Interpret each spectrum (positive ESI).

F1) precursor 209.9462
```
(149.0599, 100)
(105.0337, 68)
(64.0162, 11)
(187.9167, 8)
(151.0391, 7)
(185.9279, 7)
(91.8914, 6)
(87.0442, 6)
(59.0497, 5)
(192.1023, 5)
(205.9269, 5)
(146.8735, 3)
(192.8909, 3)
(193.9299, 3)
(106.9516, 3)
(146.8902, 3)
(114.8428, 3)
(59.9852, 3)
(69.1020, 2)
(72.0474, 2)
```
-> Not annotated. RT 7 s.

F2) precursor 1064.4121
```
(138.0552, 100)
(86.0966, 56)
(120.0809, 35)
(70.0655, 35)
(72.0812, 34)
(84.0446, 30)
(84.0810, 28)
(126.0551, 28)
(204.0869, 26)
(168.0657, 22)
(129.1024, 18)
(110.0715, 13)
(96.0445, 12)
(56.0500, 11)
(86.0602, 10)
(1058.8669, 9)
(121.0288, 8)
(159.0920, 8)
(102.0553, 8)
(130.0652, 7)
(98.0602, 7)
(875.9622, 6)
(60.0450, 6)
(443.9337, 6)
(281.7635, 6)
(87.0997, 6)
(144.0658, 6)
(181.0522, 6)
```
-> Small ions: 168.0657 C8H10NO3+, 159.0920 C10H11N2+, 144.0658 C6H10NO3+, 138.0552 C7H8NO2+, 130.0652 C9H8N+, 129.1024 C6H13N2O+, 126.0551 C6H8NO2+, 120.0809 C8H10N+, 110.0715 C5H8N3+, 102.0553 C4H8NO2+, 98.0602 C5H8NO+, 96.0445 C5H6NO+, 86.0966 C5H12N+, 86.0602 C4H8NO+, 84.0810 C5H10N+, 84.0446 C4H6NO+, 72.0812 C4H10N+, 70.0655 C4H8N+, 60.0450 C2H6NO+, 56.0500 C3H6N+. RT 239 s.

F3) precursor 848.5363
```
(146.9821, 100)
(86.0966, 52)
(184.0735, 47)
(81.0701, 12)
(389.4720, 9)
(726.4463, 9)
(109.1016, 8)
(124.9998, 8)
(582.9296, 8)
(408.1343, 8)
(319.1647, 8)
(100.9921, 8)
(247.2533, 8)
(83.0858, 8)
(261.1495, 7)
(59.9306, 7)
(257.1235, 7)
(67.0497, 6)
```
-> Small ions: 109.1016 C8H13+, 86.0966 C5H12N+, 83.0858 C6H11+, 81.0701 C6H9+. RT 357 s.

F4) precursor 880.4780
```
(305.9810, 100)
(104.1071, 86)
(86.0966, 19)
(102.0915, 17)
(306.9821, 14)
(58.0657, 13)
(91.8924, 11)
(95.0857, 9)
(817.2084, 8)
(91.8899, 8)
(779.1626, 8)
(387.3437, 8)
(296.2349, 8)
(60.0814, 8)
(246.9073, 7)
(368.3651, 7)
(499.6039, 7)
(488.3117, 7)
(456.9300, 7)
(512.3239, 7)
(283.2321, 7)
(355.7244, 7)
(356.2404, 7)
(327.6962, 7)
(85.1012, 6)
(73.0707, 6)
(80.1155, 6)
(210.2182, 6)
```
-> Small ions: 104.1071 C5H14NO+, 102.0915 C5H12NO+, 95.0857 C7H11+, 86.0966 C5H12N+, 85.1012 C6H13+, 60.0814 C3H10N+, 58.0657 C3H8N+. RT 358 s.

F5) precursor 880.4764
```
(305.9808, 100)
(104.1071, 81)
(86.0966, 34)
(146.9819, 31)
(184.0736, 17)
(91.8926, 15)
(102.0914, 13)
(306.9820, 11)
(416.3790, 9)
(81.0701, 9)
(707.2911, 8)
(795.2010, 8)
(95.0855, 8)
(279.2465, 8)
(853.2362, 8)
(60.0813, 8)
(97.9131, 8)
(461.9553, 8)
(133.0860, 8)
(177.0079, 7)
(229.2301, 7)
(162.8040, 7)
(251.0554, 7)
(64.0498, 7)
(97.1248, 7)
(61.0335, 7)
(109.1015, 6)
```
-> Small ions: 133.0860 C6H13O3+, 109.1015 C8H13+, 104.1071 C5H14NO+, 102.0914 C5H12NO+, 95.0855 C7H11+, 86.0966 C5H12N+, 81.0701 C6H9+, 60.0813 C3H10N+. RT 412 s.

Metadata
MS platform: Q Exactive
Run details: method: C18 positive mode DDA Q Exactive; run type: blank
Dataset: Maternal Infant Mouse Antibiotics
Tags: antibiotics, milk
